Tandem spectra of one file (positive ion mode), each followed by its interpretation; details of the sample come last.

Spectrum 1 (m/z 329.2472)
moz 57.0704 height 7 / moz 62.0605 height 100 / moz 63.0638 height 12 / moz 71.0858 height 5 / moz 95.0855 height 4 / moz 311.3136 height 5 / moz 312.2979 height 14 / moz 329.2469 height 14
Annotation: Composition C22H33O2+; not identified further. Some main peaks are unassigned, so the spectrum may be mixed. RT = 486 s

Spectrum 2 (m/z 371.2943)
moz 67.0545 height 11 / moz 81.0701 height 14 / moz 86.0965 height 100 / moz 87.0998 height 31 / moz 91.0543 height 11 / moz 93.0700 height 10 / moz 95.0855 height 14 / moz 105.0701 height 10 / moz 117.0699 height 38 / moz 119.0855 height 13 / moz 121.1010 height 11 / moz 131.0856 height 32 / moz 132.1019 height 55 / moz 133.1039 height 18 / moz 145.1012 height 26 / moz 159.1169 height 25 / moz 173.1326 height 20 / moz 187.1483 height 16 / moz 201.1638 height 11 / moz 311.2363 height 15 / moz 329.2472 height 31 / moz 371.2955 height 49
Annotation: Neutral losses: C3H6 to 329.2472. Low-mass fragments fit 173.1326 C13H17+, 159.1169 C12H15+, 145.1012 C11H13+, 132.1019 C6H14NO2+, 131.0856 C10H11+, 121.1010 C9H13+, 119.0855 C9H11+, 117.0699 C9H9+, 105.0701 C8H9+, 95.0855 C7H11+, 93.0700 C7H9+, 91.0543 C7H7+, 86.0965 C5H12N+, 81.0701 C6H9+, 67.0545 C5H7+. RT = 488 s

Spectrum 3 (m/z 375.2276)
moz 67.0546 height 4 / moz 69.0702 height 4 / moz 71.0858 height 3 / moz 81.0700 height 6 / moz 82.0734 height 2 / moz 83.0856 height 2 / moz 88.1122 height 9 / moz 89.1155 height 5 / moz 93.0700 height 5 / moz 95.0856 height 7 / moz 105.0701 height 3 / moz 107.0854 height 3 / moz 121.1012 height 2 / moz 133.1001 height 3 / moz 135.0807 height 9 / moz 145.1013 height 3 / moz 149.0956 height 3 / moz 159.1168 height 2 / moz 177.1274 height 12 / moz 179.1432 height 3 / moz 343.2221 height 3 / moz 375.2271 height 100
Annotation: Tentative composition C21H31N2O4+. RT = 490 s.
Peak assignments: 67.0546 = C5H7+; 69.0702 = C5H9+; 71.0858 = C5H11+; 81.0700 = C6H9+; 83.0856 = C6H11+; 88.1122 = C5H14N+; 93.0700 = C7H9+; 95.0856 = C7H11+; 105.0701 = C8H9+; 107.0854 = C8H11+; 121.1012 = C9H13+; 135.0807 = C9H11O+; 145.1013 = C11H13+; 149.0956 = C10H13O+; 159.1168 = C12H15+; 177.1274 = C12H17O+; 179.1432 = C12H19O+; 375.2271 = precursor

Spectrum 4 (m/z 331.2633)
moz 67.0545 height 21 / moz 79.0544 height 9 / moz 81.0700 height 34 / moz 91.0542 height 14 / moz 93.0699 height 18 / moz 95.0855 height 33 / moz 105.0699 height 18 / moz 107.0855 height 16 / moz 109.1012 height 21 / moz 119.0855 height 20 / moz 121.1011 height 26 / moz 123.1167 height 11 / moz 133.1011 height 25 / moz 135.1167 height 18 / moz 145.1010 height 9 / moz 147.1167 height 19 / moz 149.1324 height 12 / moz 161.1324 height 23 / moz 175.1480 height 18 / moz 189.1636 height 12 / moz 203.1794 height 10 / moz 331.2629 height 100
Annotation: A weak lead: FA 22:4;O, C22H36O3, [M+H-H2O]+. RT = 477 s.
Peak assignments: 67.0545 = C5H7+; 79.0544 = C6H7+; 81.0700 = C6H9+; 91.0542 = C7H7+; 93.0699 = C7H9+; 95.0855 = C7H11+; 105.0699 = C8H9+; 107.0855 = C8H11+; 109.1012 = C8H13+; 119.0855 = C9H11+; 121.1011 = C9H13+; 123.1167 = C9H15+; 133.1011 = C10H13+; 135.1167 = C10H15+; 145.1010 = C11H13+; 147.1167 = C11H15+; 149.1324 = C11H17+; 161.1324 = C12H17+; 175.1480 = C13H19+; 189.1636 = C14H21+; 203.1794 = C15H23+; 331.2629 = precursor

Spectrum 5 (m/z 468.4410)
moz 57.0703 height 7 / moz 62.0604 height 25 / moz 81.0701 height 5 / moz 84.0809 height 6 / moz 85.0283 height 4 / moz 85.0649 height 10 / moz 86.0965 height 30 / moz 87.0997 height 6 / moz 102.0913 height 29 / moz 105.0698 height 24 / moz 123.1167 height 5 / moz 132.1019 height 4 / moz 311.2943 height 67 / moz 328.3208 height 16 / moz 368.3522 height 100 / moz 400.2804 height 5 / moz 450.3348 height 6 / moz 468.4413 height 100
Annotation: [M+H]+ of C29H57NO3; a weak lead is CCCCCCCCCCCCCCCCCC(=O)OCCN1C(C)(C)CC(O)CC1(C)C or something close to it. RT = 480 s.
Peak assignments: 57.0703 = C4H9+; 62.0604 = C2H8NO+; 81.0701 = C6H9+; 84.0809 = C5H10N+; 85.0283 = C4H5O2+; 85.0649 = C5H9O+; 86.0965 = C5H12N+; 102.0913 = C5H12NO+; 105.0698 = C8H9+; 123.1167 = C9H15+; 132.1019 = C6H14NO2+; 311.2943 = C20H39O2+; 328.3208 = C20H42NO2+; 368.3522 = C23H46NO2+; 468.4413 = precursor
Ranked candidates for C29H57NO3 [M+H]+: CCCCCCCCCCCCCCCCCC(=O)OCCN1C(C)(C)CC(O)CC1(C)C 70%; not listed 30%

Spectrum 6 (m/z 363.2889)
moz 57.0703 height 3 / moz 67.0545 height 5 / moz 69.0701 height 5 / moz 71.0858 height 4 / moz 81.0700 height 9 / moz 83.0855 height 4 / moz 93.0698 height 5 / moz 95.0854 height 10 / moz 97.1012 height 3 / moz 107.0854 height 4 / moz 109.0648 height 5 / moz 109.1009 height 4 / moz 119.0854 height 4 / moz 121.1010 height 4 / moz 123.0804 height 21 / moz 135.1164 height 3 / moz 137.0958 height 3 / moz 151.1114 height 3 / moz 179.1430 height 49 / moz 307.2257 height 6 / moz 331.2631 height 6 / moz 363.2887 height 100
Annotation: [M+H]+ of C23H38O3; a weak lead is methyl 11-(3,4-dimethyl-5-pentylfuran-2-yl)undec-10-enoate, CCCCCc1oc(C=CCCCCCCCCC(=O)OC)c(C)c1C or something close to it. Class: Fatty Acyls. RT = 494 s.
Peak assignments: 57.0703 = C4H9+; 67.0545 = C5H7+; 69.0701 = C5H9+; 71.0858 = C5H11+; 81.0700 = C6H9+; 83.0855 = C6H11+; 93.0698 = C7H9+; 95.0854 = C7H11+; 97.1012 = C7H13+; 107.0854 = C8H11+; 109.0648 = C7H9O+; 109.1009 = C8H13+; 119.0854 = C9H11+; 121.1010 = C9H13+; 123.0804 = C8H11O+; 135.1164 = C10H15+; 137.0958 = C9H13O+; 151.1114 = C10H15O+; 179.1430 = C12H19O+; 331.2631 = C22H35O2+ (CH4O lost); 363.2887 = precursor
Ranked candidates for C23H38O3 [M+H]+: methyl 11-(3,4-dimethyl-5-pentylfuran-2-yl)undec-10-enoate, CCCCCc1oc(C=CCCCCCCCCC(=O)OC)c(C)c1C 56%; not listed 44%

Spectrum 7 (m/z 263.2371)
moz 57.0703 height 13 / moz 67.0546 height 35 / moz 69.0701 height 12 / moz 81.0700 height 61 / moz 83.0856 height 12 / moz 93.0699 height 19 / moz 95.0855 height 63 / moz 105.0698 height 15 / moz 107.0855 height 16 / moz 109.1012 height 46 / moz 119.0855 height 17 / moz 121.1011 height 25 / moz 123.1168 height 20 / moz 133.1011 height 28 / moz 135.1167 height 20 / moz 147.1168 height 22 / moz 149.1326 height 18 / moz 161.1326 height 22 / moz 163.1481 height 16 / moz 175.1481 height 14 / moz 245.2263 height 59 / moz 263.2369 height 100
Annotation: Composition C18H31O+; not identified further. Class: Fatty Acyls. RT = 477 s.
Peak assignments: 57.0703 = C4H9+; 67.0546 = C5H7+; 69.0701 = C5H9+; 81.0700 = C6H9+; 83.0856 = C6H11+; 93.0699 = C7H9+; 95.0855 = C7H11+; 105.0698 = C8H9+; 107.0855 = C8H11+; 109.1012 = C8H13+; 119.0855 = C9H11+; 121.1011 = C9H13+; 123.1168 = C9H15+; 133.1011 = C10H13+; 135.1167 = C10H15+; 147.1168 = C11H15+; 149.1326 = C11H17+; 161.1326 = C12H17+; 163.1481 = C12H19+; 175.1481 = C13H19+ (C5H12O lost); 245.2263 = C18H29+ (H2O lost); 263.2369 = precursor

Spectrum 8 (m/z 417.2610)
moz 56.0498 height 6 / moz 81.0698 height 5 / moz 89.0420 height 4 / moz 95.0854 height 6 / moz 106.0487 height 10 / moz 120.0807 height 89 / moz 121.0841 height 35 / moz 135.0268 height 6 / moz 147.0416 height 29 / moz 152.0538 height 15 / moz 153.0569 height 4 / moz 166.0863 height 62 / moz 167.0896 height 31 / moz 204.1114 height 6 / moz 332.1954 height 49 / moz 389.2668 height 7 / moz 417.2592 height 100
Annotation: Low-mass fragments fit 166.0863 C9H12NO2+, 120.0807 C8H10N+, 95.0854 C7H11+, 81.0698 C6H9+, 56.0498 C3H6N+. RT = 482 s

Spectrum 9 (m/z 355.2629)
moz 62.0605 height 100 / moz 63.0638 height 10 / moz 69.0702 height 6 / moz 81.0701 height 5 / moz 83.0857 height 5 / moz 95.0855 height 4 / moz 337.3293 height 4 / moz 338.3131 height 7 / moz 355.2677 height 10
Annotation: Composition C24H35O2+; not identified further. This scan alone may not settle the call. Some main peaks are unassigned, so the spectrum may be mixed. RT = 491 s

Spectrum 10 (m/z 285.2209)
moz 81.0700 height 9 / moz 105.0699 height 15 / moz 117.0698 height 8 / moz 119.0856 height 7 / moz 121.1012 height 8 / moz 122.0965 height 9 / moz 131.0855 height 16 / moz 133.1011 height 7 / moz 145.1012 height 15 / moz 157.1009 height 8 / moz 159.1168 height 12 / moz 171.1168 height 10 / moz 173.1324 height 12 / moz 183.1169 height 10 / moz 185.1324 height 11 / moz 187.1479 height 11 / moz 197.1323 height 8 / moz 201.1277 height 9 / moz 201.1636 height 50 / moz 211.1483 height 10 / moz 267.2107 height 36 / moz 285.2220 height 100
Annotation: A weak lead: FA 20:5, C20H30O2, [M+H-H2O]+. RT = 484 s.
Peak assignments: 81.0700 = C6H9+; 105.0699 = C8H9+; 117.0698 = C9H9+; 119.0856 = C9H11+; 121.1012 = C9H13+; 131.0855 = C10H11+; 133.1011 = C10H13+; 145.1012 = C11H13+; 157.1009 = C12H13+; 159.1168 = C12H15+; 171.1168 = C13H15+; 173.1324 = C13H17+; 183.1169 = C14H15+; 185.1324 = C14H17+; 187.1479 = C14H19+ (C6H10O lost); 197.1323 = C15H17+ (C5H12O lost); 201.1277 = C14H17O+ (C6H12 lost); 201.1636 = C15H21+ (C5H8O lost); 211.1483 = C16H19+ (C4H10O lost); 267.2107 = C20H27+ (H2O lost); 285.2220 = precursor

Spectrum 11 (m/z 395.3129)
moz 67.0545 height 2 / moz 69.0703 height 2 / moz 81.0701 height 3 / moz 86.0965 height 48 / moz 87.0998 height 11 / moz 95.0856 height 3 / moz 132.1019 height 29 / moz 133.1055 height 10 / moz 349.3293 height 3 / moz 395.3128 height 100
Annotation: Low-mass fragments fit 132.1019 C6H14NO2+, 95.0856 C7H11+, 86.0965 C5H12N+, 81.0701 C6H9+. RT = 474 s

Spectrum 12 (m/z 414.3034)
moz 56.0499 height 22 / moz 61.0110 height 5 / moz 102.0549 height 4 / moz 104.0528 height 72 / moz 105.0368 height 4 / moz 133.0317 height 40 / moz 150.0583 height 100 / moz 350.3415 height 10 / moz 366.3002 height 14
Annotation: Likely the lipid FA 18:1 amide of methionine (C23H43NO3S, [M+H]+). RT = 481 s.
Peak assignments: 56.0499 = C3H6N+; 61.0110 = C2H5S+; 102.0549 = C4H8NO2+; 104.0528 = C4H10NS+; 105.0368 = C4H9OS+; 133.0317 = C5H9O2S+; 150.0583 = C5H12NO2S+; 350.3415 = C23H44NO+ (O2S lost); 366.3002 = C22H40NO3+ (CH4S lost)

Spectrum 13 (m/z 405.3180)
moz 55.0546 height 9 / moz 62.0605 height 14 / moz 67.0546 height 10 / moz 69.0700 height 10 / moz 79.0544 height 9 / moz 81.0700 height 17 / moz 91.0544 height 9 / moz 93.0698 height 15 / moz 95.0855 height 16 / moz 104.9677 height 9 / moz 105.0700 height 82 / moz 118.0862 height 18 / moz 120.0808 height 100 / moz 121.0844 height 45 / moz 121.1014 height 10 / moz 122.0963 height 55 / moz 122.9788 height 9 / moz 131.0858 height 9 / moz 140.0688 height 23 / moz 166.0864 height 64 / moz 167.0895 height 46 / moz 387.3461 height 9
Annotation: Low-mass fragments fit 166.0864 C9H12NO2+, 131.0858 C10H11+, 122.0963 C8H12N+, 121.1014 C9H13+, 120.0808 C8H10N+, 118.0862 C5H12NO2+, 105.0700 C8H9+, 95.0855 C7H11+, 93.0698 C7H9+, 91.0544 C7H7+, 81.0700 C6H9+, 79.0544 C6H7+, 69.0700 C5H9+, 67.0546 C5H7+, 62.0605 C2H8NO+, 55.0546 C4H7+. RT = 487 s

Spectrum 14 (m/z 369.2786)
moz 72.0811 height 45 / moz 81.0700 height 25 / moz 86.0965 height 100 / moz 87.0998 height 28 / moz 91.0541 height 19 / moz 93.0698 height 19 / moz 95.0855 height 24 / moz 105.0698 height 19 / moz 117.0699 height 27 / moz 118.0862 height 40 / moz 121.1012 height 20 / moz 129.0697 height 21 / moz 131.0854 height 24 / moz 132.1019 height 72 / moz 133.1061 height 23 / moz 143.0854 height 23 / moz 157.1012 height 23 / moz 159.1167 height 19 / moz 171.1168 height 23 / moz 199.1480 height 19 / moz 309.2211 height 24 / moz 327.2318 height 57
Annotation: Neutral losses: C3H6 to 327.2318. Low-mass fragments fit 171.1168 C13H15+, 159.1167 C12H15+, 157.1012 C12H13+, 143.0854 C11H11+, 132.1019 C6H14NO2+, 131.0854 C10H11+, 129.0697 C10H9+, 121.1012 C9H13+, 118.0862 C5H12NO2+, 117.0699 C9H9+, 105.0698 C8H9+, 95.0855 C7H11+, 93.0698 C7H9+, 91.0541 C7H7+, 86.0965 C5H12N+, 81.0700 C6H9+, 72.0811 C4H10N+. RT = 473 s

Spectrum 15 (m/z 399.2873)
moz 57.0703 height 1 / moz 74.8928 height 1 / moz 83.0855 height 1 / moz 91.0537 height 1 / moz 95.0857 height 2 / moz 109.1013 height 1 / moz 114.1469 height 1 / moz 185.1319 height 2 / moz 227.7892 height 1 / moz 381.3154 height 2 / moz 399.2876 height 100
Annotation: Tentative composition C24H40NaO3+. This ion alone may not settle the call. RT = 493 s.
Peak assignments: 57.0703 = C4H9+; 83.0855 = C6H11+; 91.0537 = C7H7+; 95.0857 = C7H11+; 109.1013 = C8H13+; 185.1319 = C14H17+; 399.2876 = precursor

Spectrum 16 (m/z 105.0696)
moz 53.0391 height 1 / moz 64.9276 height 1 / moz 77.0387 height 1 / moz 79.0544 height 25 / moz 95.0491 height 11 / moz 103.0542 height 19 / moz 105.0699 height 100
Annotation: Composition C8H9+; not identified further. RT = 484 s

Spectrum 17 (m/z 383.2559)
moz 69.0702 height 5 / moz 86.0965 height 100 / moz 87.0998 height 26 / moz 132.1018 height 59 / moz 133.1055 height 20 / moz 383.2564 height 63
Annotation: Low-mass fragments fit 132.1018 C6H14NO2+, 86.0965 C5H12N+. RT = 483 s

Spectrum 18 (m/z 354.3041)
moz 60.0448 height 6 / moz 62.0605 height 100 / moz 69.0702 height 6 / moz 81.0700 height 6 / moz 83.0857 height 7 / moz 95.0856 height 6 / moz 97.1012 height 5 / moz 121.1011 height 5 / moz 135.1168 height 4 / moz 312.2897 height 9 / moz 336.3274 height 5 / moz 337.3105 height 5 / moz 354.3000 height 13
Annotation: Low-mass fragments fit 121.1011 C9H13+, 95.0856 C7H11+, 83.0857 C6H11+, 81.0700 C6H9+, 69.0702 C5H9+, 62.0605 C2H8NO+, 60.0448 C2H6NO+. RT = 500 s

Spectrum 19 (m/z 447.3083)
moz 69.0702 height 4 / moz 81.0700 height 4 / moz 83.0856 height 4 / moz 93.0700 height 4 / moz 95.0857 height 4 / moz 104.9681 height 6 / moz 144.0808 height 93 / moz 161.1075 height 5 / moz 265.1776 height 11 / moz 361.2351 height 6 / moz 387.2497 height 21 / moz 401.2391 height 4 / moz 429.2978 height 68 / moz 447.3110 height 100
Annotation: Candidate ion formulas, none certain: C23H39N6O3+ (score 0.71, explains 89%). If right, neutral C23H38N6O3, [M+H]+. Under C23H39N6O3+: main product ions: 429.2978 C23H37N6O2+, 387.2497 C20H31N6O2+, 361.2351 C18H29N6O2+, 265.1776 C12H21N6O+, 161.1075 C10H13N2+, 144.0808 C10H10N+, 95.0857 C7H11+, 93.0700 C7H9+, 83.0856 C6H11+, 81.0700 C6H9+, 69.0702 C5H9+. Neutral losses: H2O to 429.2978. RT = 489 s

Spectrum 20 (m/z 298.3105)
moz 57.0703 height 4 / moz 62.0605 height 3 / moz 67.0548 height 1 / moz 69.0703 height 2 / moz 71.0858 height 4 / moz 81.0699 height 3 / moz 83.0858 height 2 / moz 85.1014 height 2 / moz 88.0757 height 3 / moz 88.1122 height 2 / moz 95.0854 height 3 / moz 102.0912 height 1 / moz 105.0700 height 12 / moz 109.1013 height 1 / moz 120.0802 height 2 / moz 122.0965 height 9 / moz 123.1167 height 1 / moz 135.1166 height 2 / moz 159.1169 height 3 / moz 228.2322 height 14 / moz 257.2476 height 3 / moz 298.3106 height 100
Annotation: [M+H]+ of C19H39NO; a weak lead is amylamine-C14:0, CCCCCCCCCCCCCC(=O)NCCCCC or something close to it. RT = 498 s.
Peak assignments: 57.0703 = C4H9+; 62.0605 = C2H8NO+; 67.0548 = C5H7+; 69.0703 = C5H9+; 71.0858 = C5H11+; 81.0699 = C6H9+; 83.0858 = C6H11+; 85.1014 = C6H13+; 88.0757 = C4H10NO+; 88.1122 = C5H14N+; 95.0854 = C7H11+; 102.0912 = C5H12NO+; 109.1013 = C8H13+; 123.1167 = C9H15+; 135.1166 = C10H15+; 228.2322 = C14H30NO+ (C5H10 lost); 298.3106 = precursor
Ranked candidates for C19H39NO [M+H]+: amylamine-C14:0, CCCCCCCCCCCCCC(=O)NCCCCC 6%; CCCCCCCCCCCCCC(=O)NCC(C)CC (in silico) 5%; 3-methylbutan-1-amine tetradecanoyl chloride, CCCCCCCCCCCCCC(=O)NCCC(C)C 4%; not listed 85%

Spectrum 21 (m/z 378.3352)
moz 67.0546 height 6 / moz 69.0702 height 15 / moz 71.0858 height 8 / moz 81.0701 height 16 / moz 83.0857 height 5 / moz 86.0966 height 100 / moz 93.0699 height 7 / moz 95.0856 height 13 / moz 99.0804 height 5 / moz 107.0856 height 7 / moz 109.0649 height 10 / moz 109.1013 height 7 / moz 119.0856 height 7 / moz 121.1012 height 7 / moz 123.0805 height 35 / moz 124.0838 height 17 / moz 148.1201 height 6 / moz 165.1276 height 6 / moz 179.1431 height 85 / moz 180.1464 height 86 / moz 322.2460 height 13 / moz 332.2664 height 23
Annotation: Low-mass fragments fit 165.1276 C11H17O+, 123.0805 C8H11O+, 121.1012 C9H13+, 119.0856 C9H11+, 109.1013 C8H13+, 109.0649 C7H9O+, 107.0856 C8H11+, 99.0804 C6H11O+, 95.0856 C7H11+, 93.0699 C7H9+, 86.0966 C5H12N+, 83.0857 C6H11+, 81.0701 C6H9+, 71.0858 C5H11+, 69.0702 C5H9+, 67.0546 C5H7+. RT = 499 s

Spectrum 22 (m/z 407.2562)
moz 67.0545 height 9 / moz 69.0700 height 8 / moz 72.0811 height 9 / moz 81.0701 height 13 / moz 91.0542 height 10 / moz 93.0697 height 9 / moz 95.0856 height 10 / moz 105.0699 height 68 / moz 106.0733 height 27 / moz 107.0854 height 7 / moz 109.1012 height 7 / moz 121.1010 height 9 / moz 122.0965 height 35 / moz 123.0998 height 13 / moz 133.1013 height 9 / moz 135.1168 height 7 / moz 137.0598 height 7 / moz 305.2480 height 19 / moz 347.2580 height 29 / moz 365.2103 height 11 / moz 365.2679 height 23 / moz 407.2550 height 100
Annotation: Tentative composition C25H36NaO3+. This ion alone may not settle the call. RT = 481 s.
Peak assignments: 67.0545 = C5H7+; 69.0700 = C5H9+; 81.0701 = C6H9+; 91.0542 = C7H7+; 93.0697 = C7H9+; 95.0856 = C7H11+; 105.0699 = C8H9+; 107.0854 = C8H11+; 109.1012 = C8H13+; 121.1010 = C9H13+; 133.1013 = C10H13+; 135.1168 = C10H15+; 137.0598 = C8H9O2+; 305.2480 = C20H33O2+; 347.2580 = C22H35O3+ (C3HNa lost); 407.2550 = precursor

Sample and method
Source given for the study: environmental samples
Acquired on: Q Exactive
Study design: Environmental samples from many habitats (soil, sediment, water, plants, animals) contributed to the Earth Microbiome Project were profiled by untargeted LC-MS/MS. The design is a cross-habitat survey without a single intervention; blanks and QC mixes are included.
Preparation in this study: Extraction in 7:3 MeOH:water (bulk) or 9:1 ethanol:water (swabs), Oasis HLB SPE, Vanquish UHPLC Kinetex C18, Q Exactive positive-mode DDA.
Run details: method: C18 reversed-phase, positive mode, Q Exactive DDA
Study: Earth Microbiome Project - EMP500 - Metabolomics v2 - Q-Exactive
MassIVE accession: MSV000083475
